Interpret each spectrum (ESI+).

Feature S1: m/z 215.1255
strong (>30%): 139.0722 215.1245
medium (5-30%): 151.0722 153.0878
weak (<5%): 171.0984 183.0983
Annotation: Tentatively 2-N,4-N-bis(methoxymethyl)-1,3,5-triazine-2,4,6-triamine, COCNc1nc(N)nc(NCOC)n1 or a related isomer (C7H14N6O2, [M+H]+). Confidence 0.51. Retention time: 101 s.
Chance of each structure for C7H14N6O2 [M+H]+: 30% 2-N,2-N-bis(methoxymethyl)-1,3,5-triazine-2,4,6-triamine, COCN(COC)c1nc(N)nc(N)n1; 30% 2-N,4-N-bis(methoxymethyl)-1,3,5-triazine-2,4,6-triamine, COCNc1nc(N)nc(NCOC)n1; 40% other

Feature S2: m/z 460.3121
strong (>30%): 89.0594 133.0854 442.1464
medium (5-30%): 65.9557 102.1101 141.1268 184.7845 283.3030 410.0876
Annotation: Likely formula C20H42O10 ([M+NH4]+, ion C20H46NO10+). Likely class: Organooxygen compounds. A better scan would help confirm this. Confidence 0.73. Retention time: 211 s.
Assigned peaks: 89.0594: C4H9O2+; 133.0854: C6H13O3+; 141.1268: C9H17O+
Chance of each structure for C20H42O10 [M+NH4]+: 26% OCCOCCOCCOCCOCCCCOCCOCCOCCOCCO; 7% PEG-10EO, CCOCCOCCOCCOCCOCCOCCOCCOCCOCCO; 67% other

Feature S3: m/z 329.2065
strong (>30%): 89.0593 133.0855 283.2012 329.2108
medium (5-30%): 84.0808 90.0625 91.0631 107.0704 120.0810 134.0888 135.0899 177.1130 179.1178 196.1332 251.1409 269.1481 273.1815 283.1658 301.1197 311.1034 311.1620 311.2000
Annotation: Tentative formulas, best first: C16H29N2O5+, score 0.16. Low-mass fragments fit 133.0855 C6H13O3+, 89.0593 C4H9O2+, 84.0808 C5H10N+. Retention time: 179 s.

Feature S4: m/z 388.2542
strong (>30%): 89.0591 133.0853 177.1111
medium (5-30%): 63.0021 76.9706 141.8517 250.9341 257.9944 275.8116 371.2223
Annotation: Likely Octaethylene glycol, OCCOCCOCCOCCOCCOCCOCCOCCO (C16H34O9, [M+NH4]+). Confidence 0.89. Retention time: 193 s.
Assigned peaks: 89.0591: C4H9O2+ from *CCOCCO; 133.0853: C6H13O3+ from *CCOCCOCCO; 177.1111: C8H17O4+ from *CCOCCOCCOCCO
Chance of each structure for C16H34O9 [M+NH4]+: 89% Octaethylene glycol, OCCOCCOCCOCCOCCOCCOCCOCCO; 11% other

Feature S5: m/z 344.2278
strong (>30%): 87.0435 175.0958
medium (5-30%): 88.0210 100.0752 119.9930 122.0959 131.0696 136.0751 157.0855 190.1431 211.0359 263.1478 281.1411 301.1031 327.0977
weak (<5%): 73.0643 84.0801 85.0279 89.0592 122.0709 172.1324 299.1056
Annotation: Composition C14H34NO8+; not identified further. Likely class: Organooxygen compounds. A better scan would help confirm this. Confidence 0.94. Retention time: 140 s.
Assigned peaks: 73.0643: C4H9O+; 85.0279: C4H5O2+; 87.0435: C4H7O2+; 131.0696: C6H11O3+; 157.0855: C8H13O3+; 175.0958: C8H15O4+; 263.1478: C12H23O6+ (C2H11NO2 lost)

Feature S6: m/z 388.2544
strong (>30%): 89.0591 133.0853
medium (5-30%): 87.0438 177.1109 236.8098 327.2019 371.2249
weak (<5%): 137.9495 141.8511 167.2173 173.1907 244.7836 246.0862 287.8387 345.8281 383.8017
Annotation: Likely Octaethylene glycol, OCCOCCOCCOCCOCCOCCOCCOCCO (C16H34O9, [M+NH4]+). Likely class: Organooxygen compounds. Confidence 0.89. Retention time: 192 s.
Assigned peaks: 87.0438: C4H7O2+; 89.0591: C4H9O2+ from *CCOCCO; 133.0853: C6H13O3+ from *CCOCCOCCO; 177.1109: C8H17O4+ from *CCOCCOCCOCCO; 371.2249: C16H35O9+ (NH3 lost)
Chance of each structure for C16H34O9 [M+NH4]+: 89% Octaethylene glycol, OCCOCCOCCOCCOCCOCCOCCOCCO; 11% other

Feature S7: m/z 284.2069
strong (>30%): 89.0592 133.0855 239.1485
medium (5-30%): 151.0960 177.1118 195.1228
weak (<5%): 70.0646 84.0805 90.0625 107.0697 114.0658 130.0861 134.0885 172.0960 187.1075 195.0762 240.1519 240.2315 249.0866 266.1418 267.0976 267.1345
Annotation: Tentatively 3,6,9,12,15-Pentaoxaheptadecan-1-ol, CCOCCOCCOCCOCCOCCO (C12H26O6, [M+NH4]+). Likely class: Organooxygen compounds. Confidence 0.54. Retention time: 105 s.
Assigned peaks: 89.0592: C4H9O2+; 133.0855: C6H13O3+; 151.0960: C6H15O4+; 195.1228: C8H19O5+ (C4H11NO lost); 239.1485: C10H23O6+ (C2H7N lost)
Chance of each structure for C12H26O6 [M+NH4]+: 54% 3,6,9,12,15-Pentaoxaheptadecan-1-ol, CCOCCOCCOCCOCCOCCO; 46% other

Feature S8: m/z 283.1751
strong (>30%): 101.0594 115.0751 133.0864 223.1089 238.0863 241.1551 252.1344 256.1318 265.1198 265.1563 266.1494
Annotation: Composition C12H27O7+; not identified further. A better scan would help confirm this. Retention time: 168 s.

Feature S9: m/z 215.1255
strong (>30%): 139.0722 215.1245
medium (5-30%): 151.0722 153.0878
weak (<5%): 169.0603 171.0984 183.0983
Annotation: Tentatively 2-N,4-N-bis(methoxymethyl)-1,3,5-triazine-2,4,6-triamine, COCNc1nc(N)nc(NCOC)n1 or a related isomer (C7H14N6O2, [M+H]+). Confidence 0.51. Retention time: 100 s.
Chance of each structure for C7H14N6O2 [M+H]+: 30% 2-N,2-N-bis(methoxymethyl)-1,3,5-triazine-2,4,6-triamine, COCN(COC)c1nc(N)nc(N)n1; 30% 2-N,4-N-bis(methoxymethyl)-1,3,5-triazine-2,4,6-triamine, COCNc1nc(N)nc(NCOC)n1; 40% other

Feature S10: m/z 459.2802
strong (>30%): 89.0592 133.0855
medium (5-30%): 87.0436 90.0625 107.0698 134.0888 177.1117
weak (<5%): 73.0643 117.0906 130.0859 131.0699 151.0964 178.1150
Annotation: Tentatively decaethylene glycol, OCCOCCOCCOCCOCCOCCOCCOCCOCCOCCO (C20H42O11, [M+H]+). Confidence 0.70. Retention time: 197 s.
Assigned peaks: 87.0436: C4H7O2+; 89.0592: C4H9O2+; 107.0698: C4H11O3+; 133.0855: C6H13O3+; 177.1117: C8H17O4+
Chance of each structure for C20H42O11 [M+H]+: 70% decaethylene glycol, OCCOCCOCCOCCOCCOCCOCCOCCOCCOCCO; 30% other

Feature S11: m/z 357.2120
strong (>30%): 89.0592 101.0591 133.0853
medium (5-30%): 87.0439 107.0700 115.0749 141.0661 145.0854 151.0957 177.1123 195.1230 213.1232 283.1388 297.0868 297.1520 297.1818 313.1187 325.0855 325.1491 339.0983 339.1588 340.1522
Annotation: Tentative formulas, best first: C15H33O9+, score 0.47. Low-mass fragments fit 151.0957 C6H15O4+, 145.0854 C7H13O3+, 133.0853 C6H13O3+, 115.0749 C6H11O2+, 107.0700 C4H11O3+, 101.0591 C5H9O2+, 89.0592 C4H9O2+, 87.0439 C4H7O2+. Retention time: 163 s.

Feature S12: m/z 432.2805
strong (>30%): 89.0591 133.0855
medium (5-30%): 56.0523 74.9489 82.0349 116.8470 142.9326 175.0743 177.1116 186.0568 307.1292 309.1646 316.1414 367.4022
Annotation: Ion formula probably C18H42NO10+. Confidence 0.81. Retention time: 186 s.
Assigned peaks: 89.0591: C4H9O2+; 133.0855: C6H13O3+; 175.0743: C11H11O2+; 177.1116: C8H17O4+

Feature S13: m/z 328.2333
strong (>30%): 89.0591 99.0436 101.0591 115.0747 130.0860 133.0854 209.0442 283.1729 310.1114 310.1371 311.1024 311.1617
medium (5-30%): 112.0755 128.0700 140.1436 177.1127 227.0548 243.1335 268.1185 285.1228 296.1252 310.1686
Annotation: Ion formula probably C14H34NO7+. A better scan would help confirm this. Retention time: 165 s.

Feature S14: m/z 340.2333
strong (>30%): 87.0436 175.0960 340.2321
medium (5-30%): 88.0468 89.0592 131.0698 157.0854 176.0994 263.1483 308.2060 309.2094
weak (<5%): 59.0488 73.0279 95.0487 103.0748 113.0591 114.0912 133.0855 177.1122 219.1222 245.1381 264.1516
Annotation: Ion formula probably C15H34NO7+. A better scan would help confirm this. Confidence 0.73. Retention time: 215 s.
Assigned peaks: 87.0436: C4H7O2+; 89.0592: C4H9O2+; 131.0698: C6H11O3+; 157.0854: C8H13O3+; 175.0960: C8H15O4+; 263.1483: C12H23O6+ (C3H11NO lost); 308.2060: C14H30NO6+ (CH4O lost); 340.2321: C15H34NO7+ precursor

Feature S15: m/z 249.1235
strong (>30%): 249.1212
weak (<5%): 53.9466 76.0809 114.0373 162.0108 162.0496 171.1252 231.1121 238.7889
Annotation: Ion formula probably C13H17N2O3+. Retention time: 149 s.

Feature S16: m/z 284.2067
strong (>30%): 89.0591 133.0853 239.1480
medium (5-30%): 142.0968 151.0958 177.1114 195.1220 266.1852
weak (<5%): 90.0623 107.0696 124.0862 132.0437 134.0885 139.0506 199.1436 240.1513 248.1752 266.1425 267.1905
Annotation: Ion formula probably C12H30NO6+. Confidence 0.65. Retention time: 131 s.
Assigned peaks: 89.0591: C4H9O2+; 107.0696: C4H11O3+; 133.0853: C6H13O3+; 151.0958: C6H15O4+; 195.1220: C8H19O5+ (C4H11NO lost); 239.1480: C10H23O6+ (C2H7N lost)

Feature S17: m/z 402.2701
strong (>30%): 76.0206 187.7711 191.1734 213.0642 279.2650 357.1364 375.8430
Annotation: Ion formula probably C17H40NO9+. A better scan would help confirm this. Retention time: 165 s.

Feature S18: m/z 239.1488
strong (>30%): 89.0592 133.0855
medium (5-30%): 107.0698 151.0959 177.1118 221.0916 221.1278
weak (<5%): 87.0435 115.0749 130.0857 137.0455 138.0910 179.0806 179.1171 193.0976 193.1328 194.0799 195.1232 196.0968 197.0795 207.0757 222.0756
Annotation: Likely pentaethylene glycol, OCCOCCOCCOCCOCCO (C10H22O6, [M+H]+). Likely class: Organooxygen compounds. Confidence 0.82. Retention time: 144 s.
Assigned peaks: 89.0592: C4H9O2+ from *CCOCCO; 107.0698: C4H11O3+ from *OCCOCCO; 133.0855: C6H13O3+ from *CCOCCOCCO; 151.0959: C6H15O4+ from *OCCOCCOCCO; 177.1118: C8H17O4+ from *CCOCCOCCOCCO
Chance of each structure for C10H22O6 [M+H]+: 82% pentaethylene glycol, OCCOCCOCCOCCOCCO; 18% other

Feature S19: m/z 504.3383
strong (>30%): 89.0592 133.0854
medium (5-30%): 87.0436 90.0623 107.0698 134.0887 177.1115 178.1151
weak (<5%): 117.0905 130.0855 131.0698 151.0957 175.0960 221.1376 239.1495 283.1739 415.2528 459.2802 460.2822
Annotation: Tentatively CCOCCOCCOCCOCCOCCOCCOCCOCCOCCOCCO (C22H46O11, [M+NH4]+). Likely class: Organooxygen compounds. Confidence 0.63. Retention time: 218 s.
Assigned peaks: 87.0436: C4H7O2+; 89.0592: C4H9O2+; 107.0698: C4H11O3+; 133.0854: C6H13O3+; 177.1115: C8H17O4+
Chance of each structure for C22H46O11 [M+NH4]+: 63% CCOCCOCCOCCOCCOCCOCCOCCOCCOCCOCCO; 3% OCCOCCOCCOCCOCCCCOCCOCCOCCOCCOCCO; 34% other

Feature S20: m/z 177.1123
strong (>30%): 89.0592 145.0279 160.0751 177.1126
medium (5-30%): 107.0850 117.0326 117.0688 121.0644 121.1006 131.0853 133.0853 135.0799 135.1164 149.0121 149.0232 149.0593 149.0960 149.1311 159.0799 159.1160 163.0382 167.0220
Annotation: Possibly a dimer of the ion at 89.0592. Low-mass fragments fit 133.0853 C6H13O3+, 121.1006 C9H13+, 89.0592 C4H9O2+. Retention time: 96 s.

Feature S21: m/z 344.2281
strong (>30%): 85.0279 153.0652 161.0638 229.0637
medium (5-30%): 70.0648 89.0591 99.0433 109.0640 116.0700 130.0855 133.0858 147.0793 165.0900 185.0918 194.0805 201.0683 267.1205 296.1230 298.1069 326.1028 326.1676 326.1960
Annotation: Composition C14H34NO8+; not identified further. A better scan would help confirm this. Retention time: 156 s.

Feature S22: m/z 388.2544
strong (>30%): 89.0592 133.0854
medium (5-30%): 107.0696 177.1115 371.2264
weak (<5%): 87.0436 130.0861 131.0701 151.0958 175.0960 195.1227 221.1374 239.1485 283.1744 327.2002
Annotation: Likely Octaethylene glycol, OCCOCCOCCOCCOCCOCCOCCOCCO (C16H34O9, [M+NH4]+). Likely class: Organooxygen compounds. Confidence 0.89. Retention time: 171 s.
Assigned peaks: 87.0436: C4H7O2+; 89.0592: C4H9O2+ from *CCOCCO; 107.0696: C4H11O3+ from *OCCOCCO; 133.0854: C6H13O3+ from *CCOCCOCCO; 177.1115: C8H17O4+ from *CCOCCOCCOCCO; 371.2264: C16H35O9+ (NH3 lost)
Chance of each structure for C16H34O9 [M+NH4]+: 89% Octaethylene glycol, OCCOCCOCCOCCOCCOCCOCCOCCO; 11% other

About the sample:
Source given for the study: environmental samples
Mass spectrometer: LTQ Orbitrap Elite
Sample: latitude and longitude as deposited: 32.55 N, 117.08 W; extract: PPL solid-phase extraction; site: Tijuana River; method: LC-MS/MS positive mode, LTQ Orbitrap Elite; setting: river water (Tijuana River); material: seawater or river water
Title: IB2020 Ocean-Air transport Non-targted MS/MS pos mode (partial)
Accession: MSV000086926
